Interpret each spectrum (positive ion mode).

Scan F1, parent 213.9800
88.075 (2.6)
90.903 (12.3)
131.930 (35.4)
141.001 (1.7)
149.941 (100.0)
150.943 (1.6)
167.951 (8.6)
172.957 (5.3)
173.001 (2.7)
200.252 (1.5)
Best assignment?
Reads as inorganic or metal-containing ion. It comes off at 7.4 min.

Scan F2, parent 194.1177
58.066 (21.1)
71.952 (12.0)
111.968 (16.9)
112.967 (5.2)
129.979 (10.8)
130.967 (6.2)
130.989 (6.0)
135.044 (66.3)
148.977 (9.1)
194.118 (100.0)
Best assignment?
[M]+ of C11H16NO2; best candidate, uncertain: (4-carboxyphenyl)methyl-trimethylazanium, C[N+](C)(C)Cc1ccc(C(=O)O)cc1. It comes off at 7.2 min.
Structure candidates for C11H16NO2 [M]+, most likely first: 0.53 (4-carboxyphenyl)methyl-trimethylazanium, C[N+](C)(C)Cc1ccc(C(=O)O)cc1 | 0.47 none of these
Assigned peaks: 58.066 C3H8N+ | 135.044 C8H7O2+ (C3H9N lost) | 194.118 precursor

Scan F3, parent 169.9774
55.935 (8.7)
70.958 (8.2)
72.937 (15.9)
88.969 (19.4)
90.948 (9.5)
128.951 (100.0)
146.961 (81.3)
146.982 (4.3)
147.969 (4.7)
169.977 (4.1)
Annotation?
Reads as inorganic or metal-containing ion. It comes off at 7.2 min.

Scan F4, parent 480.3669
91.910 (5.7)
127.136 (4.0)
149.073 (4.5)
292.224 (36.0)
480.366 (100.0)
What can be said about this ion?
Best ion formula, uncertain: C26H51NNaO5+. A better scan would help confirm this. It comes off at 7.4 min.
Assigned peaks: 292.224 C16H31NNaO2+ | 480.366 precursor

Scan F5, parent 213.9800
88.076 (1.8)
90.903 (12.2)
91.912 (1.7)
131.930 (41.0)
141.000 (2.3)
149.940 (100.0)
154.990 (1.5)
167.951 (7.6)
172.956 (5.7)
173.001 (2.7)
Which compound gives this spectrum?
Reads as inorganic or metal-containing ion. It comes off at 6.9 min.

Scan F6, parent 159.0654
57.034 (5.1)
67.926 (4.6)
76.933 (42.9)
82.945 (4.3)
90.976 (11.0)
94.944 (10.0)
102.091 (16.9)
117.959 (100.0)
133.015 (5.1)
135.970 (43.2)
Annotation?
Reads as inorganic or metal-containing ion. It comes off at 7.2 min.

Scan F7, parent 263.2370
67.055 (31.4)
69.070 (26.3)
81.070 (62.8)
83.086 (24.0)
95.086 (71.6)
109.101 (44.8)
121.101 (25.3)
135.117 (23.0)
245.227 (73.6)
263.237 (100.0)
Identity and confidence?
Composition C18H31O+; not identified further. It comes off at 7.4 min.
Assigned peaks: 67.055 C5H7+ | 69.070 C5H9+ | 81.070 C6H9+ | 83.086 C6H11+ | 95.086 C7H11+ | 109.101 C8H13+ | 121.101 C9H13+ | 135.117 C10H15+ | 245.227 C18H29+ (H2O lost) | 263.237 precursor

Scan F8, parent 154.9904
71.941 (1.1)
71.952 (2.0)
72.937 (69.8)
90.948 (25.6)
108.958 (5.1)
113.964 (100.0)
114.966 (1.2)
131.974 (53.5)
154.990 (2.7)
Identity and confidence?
Reads as inorganic or metal-containing ion. It comes off at 7.4 min.

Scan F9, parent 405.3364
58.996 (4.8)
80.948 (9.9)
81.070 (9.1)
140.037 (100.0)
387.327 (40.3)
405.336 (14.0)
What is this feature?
Precursor loses H2O to 387.327. Small ions: 81.070 C6H9+. No confident formula. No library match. It comes off at 6.9 min.

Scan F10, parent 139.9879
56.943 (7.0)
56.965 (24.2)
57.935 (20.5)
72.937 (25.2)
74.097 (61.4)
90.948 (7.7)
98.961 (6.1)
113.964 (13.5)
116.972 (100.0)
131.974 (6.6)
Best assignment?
Reads as inorganic or metal-containing ion. It comes off at 7.4 min.

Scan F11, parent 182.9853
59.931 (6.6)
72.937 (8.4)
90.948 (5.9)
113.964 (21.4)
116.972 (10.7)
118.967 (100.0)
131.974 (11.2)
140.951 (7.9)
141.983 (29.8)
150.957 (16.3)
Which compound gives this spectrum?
Reads as inorganic or metal-containing ion. It comes off at 7.1 min.

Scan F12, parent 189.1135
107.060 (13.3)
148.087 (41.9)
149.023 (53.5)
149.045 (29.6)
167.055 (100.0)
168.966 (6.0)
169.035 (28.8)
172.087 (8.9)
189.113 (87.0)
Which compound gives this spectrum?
Composition C10H13N4+; not identified further. A better scan would help confirm this. Much of the strong signal is not assigned to this ion. It comes off at 7.6 min.

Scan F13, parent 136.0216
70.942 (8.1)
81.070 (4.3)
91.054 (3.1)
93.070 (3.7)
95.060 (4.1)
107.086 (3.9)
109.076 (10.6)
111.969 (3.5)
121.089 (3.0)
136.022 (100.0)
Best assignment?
Reads as inorganic or metal-containing ion. A better scan would help confirm this. It comes off at 7.3 min.

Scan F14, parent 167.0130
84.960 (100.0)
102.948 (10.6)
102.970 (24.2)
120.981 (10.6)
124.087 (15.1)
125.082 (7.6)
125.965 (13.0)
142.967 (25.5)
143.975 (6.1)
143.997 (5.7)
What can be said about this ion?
Reads as inorganic or metal-containing ion. It comes off at 7.4 min.

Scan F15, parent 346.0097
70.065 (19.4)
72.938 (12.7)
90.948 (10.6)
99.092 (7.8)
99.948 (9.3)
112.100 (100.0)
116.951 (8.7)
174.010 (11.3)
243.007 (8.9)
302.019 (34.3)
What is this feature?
Likely iron adduct ion: FeC10H14N2O8+. It comes off at 7.3 min.

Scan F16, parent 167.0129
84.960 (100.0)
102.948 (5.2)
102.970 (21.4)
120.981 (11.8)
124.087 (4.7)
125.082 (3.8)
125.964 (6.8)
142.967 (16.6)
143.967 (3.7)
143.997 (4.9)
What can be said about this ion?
Reads as inorganic or metal-containing ion. It comes off at 6.9 min.

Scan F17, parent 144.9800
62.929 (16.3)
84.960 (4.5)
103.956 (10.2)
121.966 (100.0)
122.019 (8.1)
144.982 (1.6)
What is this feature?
Reads as inorganic or metal-containing ion. It comes off at 7.1 min.

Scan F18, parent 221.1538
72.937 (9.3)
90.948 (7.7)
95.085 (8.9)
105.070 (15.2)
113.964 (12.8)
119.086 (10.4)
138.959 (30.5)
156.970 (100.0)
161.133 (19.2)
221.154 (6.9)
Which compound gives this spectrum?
Best ion formula, uncertain: C14H21O2+. Much of the strong signal is not assigned to this ion. It comes off at 7.1 min.

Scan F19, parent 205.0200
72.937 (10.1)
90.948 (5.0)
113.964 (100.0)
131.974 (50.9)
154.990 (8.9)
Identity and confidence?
Reads as inorganic or metal-containing ion. It comes off at 7.0 min.

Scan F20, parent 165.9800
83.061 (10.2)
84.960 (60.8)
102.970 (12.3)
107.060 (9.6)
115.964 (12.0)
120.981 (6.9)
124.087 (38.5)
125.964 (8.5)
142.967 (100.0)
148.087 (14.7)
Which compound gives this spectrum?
Reads as inorganic or metal-containing ion. A better scan would help confirm this. It comes off at 7.4 min.

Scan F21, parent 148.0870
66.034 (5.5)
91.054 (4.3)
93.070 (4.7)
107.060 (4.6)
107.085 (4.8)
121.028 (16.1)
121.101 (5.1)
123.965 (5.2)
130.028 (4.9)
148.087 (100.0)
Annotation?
Best ion formula, uncertain: C8H10N3+. It comes off at 7.1 min.

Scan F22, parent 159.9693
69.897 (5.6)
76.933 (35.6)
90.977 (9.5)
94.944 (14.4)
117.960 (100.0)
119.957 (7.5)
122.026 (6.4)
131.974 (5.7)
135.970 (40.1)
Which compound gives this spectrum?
Reads as inorganic or metal-containing ion. It comes off at 7.6 min.

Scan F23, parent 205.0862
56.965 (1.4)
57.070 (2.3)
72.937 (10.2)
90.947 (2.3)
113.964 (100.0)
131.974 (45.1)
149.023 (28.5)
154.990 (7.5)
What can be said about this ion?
Composition C12H13O3+; not identified further. A better scan would help confirm this. Much of the strong signal is not assigned to this ion. It comes off at 6.8 min.

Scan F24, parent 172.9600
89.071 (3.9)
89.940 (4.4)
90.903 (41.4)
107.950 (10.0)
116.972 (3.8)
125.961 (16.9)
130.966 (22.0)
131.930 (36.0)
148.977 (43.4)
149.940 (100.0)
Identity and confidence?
Reads as inorganic or metal-containing ion. It comes off at 7.6 min.

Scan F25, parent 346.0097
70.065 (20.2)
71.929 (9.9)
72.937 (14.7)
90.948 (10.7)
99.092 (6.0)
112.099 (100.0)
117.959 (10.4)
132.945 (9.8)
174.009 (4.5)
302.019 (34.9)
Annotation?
Likely iron adduct ion: FeC10H14N2O8+. It comes off at 6.8 min.

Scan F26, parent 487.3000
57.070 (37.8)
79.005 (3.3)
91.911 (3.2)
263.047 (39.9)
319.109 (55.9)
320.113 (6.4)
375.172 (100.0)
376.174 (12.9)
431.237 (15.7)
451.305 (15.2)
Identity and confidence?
[M+H]+ of C29H43O4P; best candidate, uncertain: CC(C)(C)c1cc2c(c(C(C)(C)C)c1)OP(=O)(O)Oc1c(cc(C(C)(C)C)cc1C(C)(C)C)C2. Likely class: Organic phosphoric acids and derivatives. It comes off at 7.6 min.
Structure candidates for C29H43O4P [M+H]+, most likely first: 0.52 CC(C)(C)c1cc2c(c(C(C)(C)C)c1)OP(=O)(O)Oc1c(cc(C(C)(C)C)cc1C(C)(C)C)C2 | 0.04 CC(C)(C)c1ccc2c(C(C)(C)C)c1Cc1c(C(C)(C)C)ccc(c1C(C)(C)C)OP(=O)(O)O2 | 0.04 COP1(=O)Oc2c(cc(C(C)(C)C)cc2C(C)(C)C)-c2cc(C(C)(C)C)cc(C(C)(C)C)c2O1 | 0.04 CC(C)(C)c1cc2c(c(C(C)(C)C)c1)Cc1c(cc(C(C)(C)C)cc1C(C)(C)C)OP(=O)(O)O2 | 0.36 none of these
Assigned peaks: 57.070 C4H9+ | 263.047 C13H12O4P+ | 319.109 C17H20O4P+ | 375.172 C21H28O4P+

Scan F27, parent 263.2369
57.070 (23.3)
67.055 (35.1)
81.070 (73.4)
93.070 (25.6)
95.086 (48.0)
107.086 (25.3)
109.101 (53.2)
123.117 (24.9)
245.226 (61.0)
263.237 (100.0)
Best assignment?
Composition C18H31O+; not identified further. Likely class: Fatty Acyls. It comes off at 6.9 min.
Assigned peaks: 57.070 C4H9+ | 67.055 C5H7+ | 81.070 C6H9+ | 93.070 C7H9+ | 95.086 C7H11+ | 107.086 C8H11+ | 109.101 C8H13+ | 123.117 C9H15+ | 245.226 C18H29+ (H2O lost) | 263.237 precursor

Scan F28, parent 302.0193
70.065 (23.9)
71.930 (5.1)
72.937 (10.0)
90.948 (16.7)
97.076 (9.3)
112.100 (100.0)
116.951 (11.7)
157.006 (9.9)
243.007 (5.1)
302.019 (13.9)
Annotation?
Small ions: 97.076 C5H9N2+, 70.065 C4H8N+. Commonly read as 70.065 (proline immonium), though other structures fit. No confident formula. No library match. It comes off at 7.5 min.

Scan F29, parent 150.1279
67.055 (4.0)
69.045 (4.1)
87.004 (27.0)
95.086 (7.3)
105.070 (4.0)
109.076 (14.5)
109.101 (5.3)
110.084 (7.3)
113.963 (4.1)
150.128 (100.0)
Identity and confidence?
Composition C10H16N+; not identified further. It comes off at 7.3 min.

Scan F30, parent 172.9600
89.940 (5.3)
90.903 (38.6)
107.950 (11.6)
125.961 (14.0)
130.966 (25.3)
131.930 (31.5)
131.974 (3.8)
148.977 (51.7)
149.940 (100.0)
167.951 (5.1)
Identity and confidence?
Reads as inorganic or metal-containing ion. It comes off at 7.0 min.

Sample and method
Organism or sample type: Homo sapiens
Acquired on: Q Exactive
Time: Visit2
Extract: methanol-water (4:1)
Sampling clock time: 11:15
Clinical group: sleep deprivation
Method: C18 positive mode Q Exactive
Material: blood plasma
Title: ONR Primary - Human-Plasma
MassIVE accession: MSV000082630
